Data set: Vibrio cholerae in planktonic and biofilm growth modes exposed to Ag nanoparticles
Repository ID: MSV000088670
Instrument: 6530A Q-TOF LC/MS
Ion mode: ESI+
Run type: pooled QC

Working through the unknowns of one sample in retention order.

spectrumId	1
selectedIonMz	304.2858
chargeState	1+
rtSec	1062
69.069 / 9 C5H9+
83.076 / 13
88.066 / 4
106.082 / 10
116.073 / 4
193.112 / 5
268.263 / 4 C17H34NO+ (2 H2O lost)
286.272 / 56 C17H36NO2+ (H2O lost)
304.282 / 100 C17H38NO3+ (precursor)
END
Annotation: Ion formula probably C17H38NO3+.

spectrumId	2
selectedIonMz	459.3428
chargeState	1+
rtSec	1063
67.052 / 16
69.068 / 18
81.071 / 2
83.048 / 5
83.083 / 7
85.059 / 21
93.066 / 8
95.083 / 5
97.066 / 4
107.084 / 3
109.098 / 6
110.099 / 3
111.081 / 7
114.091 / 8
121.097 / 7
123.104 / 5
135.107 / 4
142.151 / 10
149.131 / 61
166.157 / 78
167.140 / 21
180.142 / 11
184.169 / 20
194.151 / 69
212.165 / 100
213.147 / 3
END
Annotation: The ion is C24H47N2O6+. This ion alone may not settle the call. Much of the strong signal is not assigned to this ion.

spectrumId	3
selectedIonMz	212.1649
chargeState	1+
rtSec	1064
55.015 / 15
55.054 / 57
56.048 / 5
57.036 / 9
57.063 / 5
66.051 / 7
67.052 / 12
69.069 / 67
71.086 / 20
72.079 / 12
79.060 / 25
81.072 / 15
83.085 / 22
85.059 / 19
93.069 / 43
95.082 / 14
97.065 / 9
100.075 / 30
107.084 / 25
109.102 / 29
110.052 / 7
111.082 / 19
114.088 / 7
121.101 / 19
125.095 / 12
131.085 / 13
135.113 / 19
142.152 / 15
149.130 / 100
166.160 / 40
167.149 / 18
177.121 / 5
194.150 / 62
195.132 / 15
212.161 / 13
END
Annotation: The ion is C12H22NO2+. Much of the strong signal is not assigned to this ion.

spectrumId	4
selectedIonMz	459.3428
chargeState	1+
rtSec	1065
55.053 / 8 C4H7+
57.070 / 8 C4H9+
67.054 / 16 C5H7+
69.032 / 2
69.070 / 21 C5H9+
71.047 / 4
71.080 / 3
79.055 / 2
81.073 / 9
83.086 / 17 C6H11+
86.061 / 5
95.081 / 4
97.062 / 4
100.077 / 3
105.070 / 7 C8H9+
107.085 / 4
109.093 / 4
111.075 / 9
121.095 / 8
125.129 / 2
149.130 / 31
159.115 / 5 C12H15+
166.159 / 64 C11H20N+
167.141 / 16
167.914 / 3
176.137 / 5
177.124 / 10 C7H17N2O3+
181.087 / 4
184.170 / 7 C11H22NO+
194.153 / 74 C12H20NO+
195.137 / 6 C12H19O2+
212.163 / 100 C12H22NO2+
213.141 / 3
230.163 / 2
334.325 / 2
455.286 / 3
END
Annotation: Ion formula probably C24H47N2O6+.

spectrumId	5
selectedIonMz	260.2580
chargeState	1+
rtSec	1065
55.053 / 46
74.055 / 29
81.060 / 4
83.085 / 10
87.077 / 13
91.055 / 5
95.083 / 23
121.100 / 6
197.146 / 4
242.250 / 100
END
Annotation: Ion formula probably C15H34NO2+.

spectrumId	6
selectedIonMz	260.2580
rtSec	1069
55.909 / 5
69.068 / 13
74.062 / 33
81.062 / 14
84.080 / 21 C5H10N+ (C10H24O2 lost)
95.085 / 14 C7H11+ (C8H23NO2 lost)
224.236 / 6 C15H30N+ (2 H2O lost)
242.246 / 100 C15H32NO+ (H2O lost)
242.306 / 5
END
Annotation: Likely formula C15H33NO2 ([M+H]+, ion C15H34NO2+).

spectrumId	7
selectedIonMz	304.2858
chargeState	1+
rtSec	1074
55.056 / 14
57.066 / 27
69.073 / 5
83.081 / 11
88.072 / 14
106.085 / 32 C4H12NO2+ (C13H26O lost)
118.082 / 19
151.074 / 9
208.167 / 3
268.265 / 5 C17H34NO+ (2 H2O lost)
286.272 / 64 C17H36NO2+ (H2O lost)
304.286 / 100 C17H38NO3+ (precursor)
END
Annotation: Likely formula C17H37NO3 ([M+H]+, ion C17H38NO3+). This scan alone may not settle the call.
Possible structures for C17H37NO3 [M+H]+ (probability): CCCCCCCCCCCC(O)CN(CCO)CCO (in silico): 16% | none of these: 84%

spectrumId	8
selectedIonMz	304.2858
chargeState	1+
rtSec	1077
55.056 / 13
57.069 / 14 C4H9+
67.057 / 7
88.074 / 44
95.086 / 3
98.101 / 6
104.096 / 4
242.245 / 9
264.097 / 17
268.267 / 5
286.275 / 100 C17H36NO2+ (H2O lost)
304.284 / 85 C17H38NO3+ (precursor)
END
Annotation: Likely formula C17H37NO3 ([M+H]+, ion C17H38NO3+). This scan alone may not settle the call.

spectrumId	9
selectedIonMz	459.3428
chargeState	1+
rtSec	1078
55.019 / 2
55.052 / 7
57.029 / 4
57.069 / 9 C4H9+
69.070 / 14 C5H9+
71.050 / 7 C4H7O+
81.069 / 7 C6H9+
83.050 / 2
83.084 / 20 C6H11+
86.053 / 2
93.068 / 13 C7H9+
95.083 / 3
97.062 / 3
107.083 / 12
109.063 / 1
111.077 / 4
117.070 / 4
121.099 / 6
123.114 / 5
124.109 / 4
125.127 / 4
131.084 / 2
133.102 / 1
135.117 / 3
142.120 / 2
149.130 / 16
159.117 / 4 C12H15+
165.129 / 2
166.158 / 57 C11H20N+
167.139 / 15
177.122 / 3
184.166 / 10
194.153 / 67 C12H20NO+
195.133 / 12 C7H19N2O4+
212.165 / 100 C12H22NO2+
213.144 / 7
END
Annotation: Ion formula probably C24H47N2O6+.

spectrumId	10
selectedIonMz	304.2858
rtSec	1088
69.068 / 7
70.065 / 22 C4H8N+
83.085 / 10 C6H11+
88.073 / 12
90.087 / 15
102.088 / 7
106.085 / 55 C4H12NO2+ (C13H26O lost)
118.089 / 30
132.101 / 4 C6H14NO2+ (C11H24O lost)
158.070 / 14
268.259 / 15
286.274 / 57 C17H36NO2+ (H2O lost)
304.281 / 100 C17H38NO3+ (precursor)
END
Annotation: Likely formula C17H37NO3 ([M+H]+, ion C17H38NO3+). This scan alone may not settle the call.

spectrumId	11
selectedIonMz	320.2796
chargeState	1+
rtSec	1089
55.050 / 7
57.067 / 7
58.063 / 4
69.069 / 61 C5H9+
74.064 / 7
83.089 / 10
84.083 / 9
88.077 / 11 C4H10NO+
97.097 / 27
118.093 / 7
122.083 / 16
208.201 / 12
272.258 / 84 C16H34NO2+ (CH4O2 lost)
302.271 / 9 C17H36NO3+ (H2O lost)
320.280 / 100 C17H38NO4+ (precursor)
END
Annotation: Ion formula probably C17H38NO4+. This scan alone may not settle the call.

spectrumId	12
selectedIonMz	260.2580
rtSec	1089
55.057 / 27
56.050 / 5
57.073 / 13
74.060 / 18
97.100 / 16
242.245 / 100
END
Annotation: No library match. No formula scored well. Losses from the precursor: H2O to 242.245. Small ions: 74.060 C3H8NO+, 56.050 C3H6N+.

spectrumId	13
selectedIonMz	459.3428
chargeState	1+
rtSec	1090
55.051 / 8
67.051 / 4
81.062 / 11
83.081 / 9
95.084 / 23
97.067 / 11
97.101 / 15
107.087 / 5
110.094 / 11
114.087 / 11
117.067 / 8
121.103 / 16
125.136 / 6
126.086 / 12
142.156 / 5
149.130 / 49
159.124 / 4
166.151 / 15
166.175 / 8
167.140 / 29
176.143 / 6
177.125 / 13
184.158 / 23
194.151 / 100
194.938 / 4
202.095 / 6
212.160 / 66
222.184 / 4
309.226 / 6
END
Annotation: The ion is C24H47N2O6+. This ion alone may not settle the call. Much of the strong signal is not assigned to this ion.

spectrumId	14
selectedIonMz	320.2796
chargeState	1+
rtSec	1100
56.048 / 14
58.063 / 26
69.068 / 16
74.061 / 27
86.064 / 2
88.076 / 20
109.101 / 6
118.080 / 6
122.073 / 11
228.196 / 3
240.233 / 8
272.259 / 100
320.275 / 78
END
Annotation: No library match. Ranked ion formulas (unconfirmed): C17H38NO4+, score 0.77. Assuming C17H38NO4+: fragments: 272.259 C16H34NO2+, 240.233 C15H30NO+, 109.101 C8H13+.

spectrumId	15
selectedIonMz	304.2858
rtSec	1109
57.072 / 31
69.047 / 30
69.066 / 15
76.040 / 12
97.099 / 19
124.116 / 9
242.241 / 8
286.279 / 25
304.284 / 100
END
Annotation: Ion formula probably C17H38NO3+. This scan alone may not settle the call.

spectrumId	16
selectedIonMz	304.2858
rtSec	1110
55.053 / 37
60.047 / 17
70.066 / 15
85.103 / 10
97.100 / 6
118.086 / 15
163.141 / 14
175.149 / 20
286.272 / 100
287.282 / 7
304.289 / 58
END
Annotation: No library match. No formula scored well. Losses from the precursor: H2O to 286.272. Small ions: 118.086 C5H12NO2+, 97.100 C7H13+, 70.066 C4H8N+. Often a marker: 70.066 (proline immonium); isomers are possible.
